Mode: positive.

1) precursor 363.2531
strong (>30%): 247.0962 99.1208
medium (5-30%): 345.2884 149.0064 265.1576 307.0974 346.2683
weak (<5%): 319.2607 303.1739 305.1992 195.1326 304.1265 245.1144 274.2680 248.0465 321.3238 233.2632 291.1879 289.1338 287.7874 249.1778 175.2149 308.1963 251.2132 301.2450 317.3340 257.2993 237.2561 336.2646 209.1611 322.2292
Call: Ion formula C22H35O4+; adduct and structure open. A better scan would help confirm this. Much of the strong signal is not assigned to this ion. RT = 28.9 min

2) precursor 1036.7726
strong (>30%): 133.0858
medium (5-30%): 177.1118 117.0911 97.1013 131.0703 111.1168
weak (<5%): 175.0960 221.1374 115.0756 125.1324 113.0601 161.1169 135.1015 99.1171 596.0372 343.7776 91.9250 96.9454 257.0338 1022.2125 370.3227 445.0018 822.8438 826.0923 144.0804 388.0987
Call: Likely formula C52H106O18 ([M+NH4]+, ion C52H110NO18+). RT = 28.9 min.
Peak assignments: 177.1118 = C8H17O4+ | 175.0960 = C8H15O4+ | 133.0858 = C6H13O3+ | 131.0703 = C6H11O3+ | 117.0911 = C6H13O2+ | 111.1168 = C8H15+ | 97.1013 = C7H13+
Chance of each structure for C52H106O18 [M+NH4]+: CCCCCCCCCCCCCCCCCCOCCOCCOCCOCCOCCOCCOCCOCCOCCOCCOCCOCCOCCOCCOCCOCCOCCO 0.48 | other 0.52

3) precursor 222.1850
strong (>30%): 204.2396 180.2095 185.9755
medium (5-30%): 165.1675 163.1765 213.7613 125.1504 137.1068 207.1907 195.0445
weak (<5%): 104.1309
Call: Tentative composition C14H24NO+. Much of the strong signal is not assigned to this ion. RT = 28.9 min

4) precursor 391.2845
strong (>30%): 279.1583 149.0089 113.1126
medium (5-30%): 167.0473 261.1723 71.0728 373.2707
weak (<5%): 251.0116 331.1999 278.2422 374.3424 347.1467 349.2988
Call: Likely formula C24H38O4 ([M+H]+, ion C24H39O4+). Much of the strong signal is not assigned to this ion. RT = 29.1 min

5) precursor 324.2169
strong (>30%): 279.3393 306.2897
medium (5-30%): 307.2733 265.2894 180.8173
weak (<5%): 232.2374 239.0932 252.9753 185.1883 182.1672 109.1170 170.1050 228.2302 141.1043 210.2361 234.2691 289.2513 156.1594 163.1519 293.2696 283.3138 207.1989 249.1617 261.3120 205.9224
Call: Tentative composition C18H30NO4+. A better scan would help confirm this. Much of the strong signal is not assigned to this ion. RT = 29.1 min

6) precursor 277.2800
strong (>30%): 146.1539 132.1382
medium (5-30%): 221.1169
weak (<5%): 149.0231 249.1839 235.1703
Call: Unknown. RT = 29.1 min

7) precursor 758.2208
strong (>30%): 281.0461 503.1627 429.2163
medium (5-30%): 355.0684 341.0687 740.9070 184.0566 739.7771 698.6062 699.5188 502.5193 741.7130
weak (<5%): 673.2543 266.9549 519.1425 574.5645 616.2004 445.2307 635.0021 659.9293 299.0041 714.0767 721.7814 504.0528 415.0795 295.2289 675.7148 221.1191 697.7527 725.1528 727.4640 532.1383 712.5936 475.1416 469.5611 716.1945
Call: Reads as siloxane background ion. A better scan would help confirm this. RT = 29.2 min

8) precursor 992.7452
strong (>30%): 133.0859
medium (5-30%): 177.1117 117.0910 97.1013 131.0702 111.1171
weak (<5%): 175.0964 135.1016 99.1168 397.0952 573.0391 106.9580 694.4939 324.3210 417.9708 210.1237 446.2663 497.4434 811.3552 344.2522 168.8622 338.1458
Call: Likely formula C50H102O17 ([M+NH4]+, ion C50H106NO17+). RT = 29.2 min.
Peak assignments: 177.1117 = C8H17O4+ | 133.0859 = C6H13O3+ | 131.0702 = C6H11O3+ | 117.0910 = C6H13O2+ | 111.1171 = C8H15+ | 97.1013 = C7H13+
Chance of each structure for C50H102O17 [M+NH4]+: CCCCCCCCCCCCCCCCCCOCCOCCOCCOCCOCCOCCOCCOCCOCCOCCOCCOCCOCCOCCOCCOCCO 0.50 | CC(C)CCCCCCCCCCCCCCCOCCOCCOCCOCCOCCOCCOCCOCCOCCOCCOCCOCCOCCOCCOCCOCCO 0.05 | other 0.45

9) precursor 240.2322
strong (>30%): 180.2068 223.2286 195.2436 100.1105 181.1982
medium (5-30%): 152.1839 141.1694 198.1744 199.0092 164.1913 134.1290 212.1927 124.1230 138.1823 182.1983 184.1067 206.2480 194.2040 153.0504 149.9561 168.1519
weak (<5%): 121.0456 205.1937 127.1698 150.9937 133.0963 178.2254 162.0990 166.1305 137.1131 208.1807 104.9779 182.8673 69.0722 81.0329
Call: Tentative composition C15H30NO+. Much of the strong signal is not assigned to this ion. RT = 29.3 min

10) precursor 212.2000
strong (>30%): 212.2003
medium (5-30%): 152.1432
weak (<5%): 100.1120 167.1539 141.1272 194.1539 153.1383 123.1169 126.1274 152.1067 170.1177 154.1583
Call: Tentative composition C13H26NO+. RT = 29.3 min.
Peak assignments: 212.2003 = C13H26NO+ precursor | 154.1583 = C10H20N+ (C3H6O lost) | 152.1432 = C10H18N+ (C3H8O lost) | 141.1272 = C9H17O+ (C4H9N lost) | 126.1274 = C8H16N+ (C5H10O lost) | 123.1169 = C9H15+ (C4H11NO lost) | 100.1120 = C6H14N+

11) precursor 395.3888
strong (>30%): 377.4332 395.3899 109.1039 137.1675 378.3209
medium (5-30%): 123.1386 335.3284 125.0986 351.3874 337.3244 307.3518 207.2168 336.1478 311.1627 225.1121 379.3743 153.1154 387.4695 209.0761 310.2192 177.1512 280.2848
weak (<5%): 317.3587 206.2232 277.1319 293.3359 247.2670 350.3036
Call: Ion formula C26H51O2+; adduct and structure open. A better scan would help confirm this. Much of the strong signal is not assigned to this ion. RT = 29.5 min

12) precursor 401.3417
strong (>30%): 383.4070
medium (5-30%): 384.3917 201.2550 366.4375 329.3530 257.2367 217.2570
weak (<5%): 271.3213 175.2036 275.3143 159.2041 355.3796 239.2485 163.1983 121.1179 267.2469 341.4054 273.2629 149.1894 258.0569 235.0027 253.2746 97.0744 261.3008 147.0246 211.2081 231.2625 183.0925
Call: Ion formula C27H45O2+; adduct and structure open. A better scan would help confirm this. Much of the strong signal is not assigned to this ion. RT = 29.6 min

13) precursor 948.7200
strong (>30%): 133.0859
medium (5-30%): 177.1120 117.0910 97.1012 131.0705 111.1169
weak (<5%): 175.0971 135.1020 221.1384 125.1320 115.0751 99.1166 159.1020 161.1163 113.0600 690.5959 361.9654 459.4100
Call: [M+NH4]+ of C48H98O16; a weak lead is CCCCCCCCCCCCCCCCCCOCCOCCOCCOCCOCCOCCOCCOCCOCCOCCOCCOCCOCCOCCOCCO or something close to it. RT = 29.6 min.
Peak assignments: 177.1120 = C8H17O4+ | 133.0859 = C6H13O3+ | 131.0705 = C6H11O3+ | 117.0910 = C6H13O2+ | 111.1169 = C8H15+ | 97.1012 = C7H13+
Chance of each structure for C48H98O16 [M+NH4]+: CCCCCCCCCCCCCCCCCCOCCOCCOCCOCCOCCOCCOCCOCCOCCOCCOCCOCCOCCOCCOCCO 0.62 | other 0.38

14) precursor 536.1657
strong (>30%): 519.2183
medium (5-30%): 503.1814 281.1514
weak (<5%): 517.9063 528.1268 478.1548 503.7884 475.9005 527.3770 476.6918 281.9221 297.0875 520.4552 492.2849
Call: Reads as siloxane background ion. A better scan would help confirm this. RT = 29.7 min

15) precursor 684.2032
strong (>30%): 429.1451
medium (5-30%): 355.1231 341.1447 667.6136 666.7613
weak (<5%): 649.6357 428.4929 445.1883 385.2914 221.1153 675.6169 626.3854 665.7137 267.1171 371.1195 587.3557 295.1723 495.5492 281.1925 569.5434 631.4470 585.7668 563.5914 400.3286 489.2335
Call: Reads as siloxane background ion. A better scan would help confirm this. RT = 29.7 min

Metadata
Organism: Mus musculus; MERS coronavirus
MS platform: LTQ Orbitrap Velos
Sample metadata: material: lung; time: day 7; treatment: icMERS-CoV MA1 infection, 5x10^4 pfu; method: lipidomics LC-MS/MS positive mode, LTQ Orbitrap Velos, HSS T3; dose: 5x10^4 pfu; strain: C57BL/6J-hDPP4
Title: Mouse lung lipidome response to an icMERS coronavirus MM001
